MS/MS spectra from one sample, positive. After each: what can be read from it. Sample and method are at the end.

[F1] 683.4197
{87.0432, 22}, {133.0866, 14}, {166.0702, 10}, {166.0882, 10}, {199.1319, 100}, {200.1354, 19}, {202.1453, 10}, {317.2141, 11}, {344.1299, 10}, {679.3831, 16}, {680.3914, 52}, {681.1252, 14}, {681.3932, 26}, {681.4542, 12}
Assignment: Small ions: 87.0432 C4H7O2+. RT 4.3 min.

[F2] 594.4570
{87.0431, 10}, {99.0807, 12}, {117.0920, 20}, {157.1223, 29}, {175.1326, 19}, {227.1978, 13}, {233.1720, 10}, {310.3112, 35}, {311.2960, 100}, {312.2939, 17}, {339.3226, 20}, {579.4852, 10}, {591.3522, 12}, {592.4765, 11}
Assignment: Small ions: 157.1223 C9H17O2+, 99.0807 C6H11O+, 87.0431 C4H7O2+. RT 8.5 min.

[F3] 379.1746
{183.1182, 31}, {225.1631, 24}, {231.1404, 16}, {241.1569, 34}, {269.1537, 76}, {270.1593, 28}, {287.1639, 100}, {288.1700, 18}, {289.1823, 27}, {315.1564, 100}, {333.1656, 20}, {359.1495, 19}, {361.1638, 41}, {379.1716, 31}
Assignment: Ion C20H27O7+, likely [M+H]+ of C20H26O7; structure open. RT 3.0 min.
Annotated peaks: 379.1716 precursor; 361.1638 C20H25O6+ loss of H2O; 287.1639 C18H23O3+ loss of C2H4O4; 269.1537 C18H21O2+; 241.1569 C17H21O+; 225.1631 C17H21+

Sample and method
Sample origin: Homo sapiens
MS platform: maXis impact HD
Method: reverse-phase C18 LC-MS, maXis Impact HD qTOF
Material: stool (fecal swab)
Extract: 90% ethanol-water
Title: American Gut Phase 1 - Metabolomics
Accession: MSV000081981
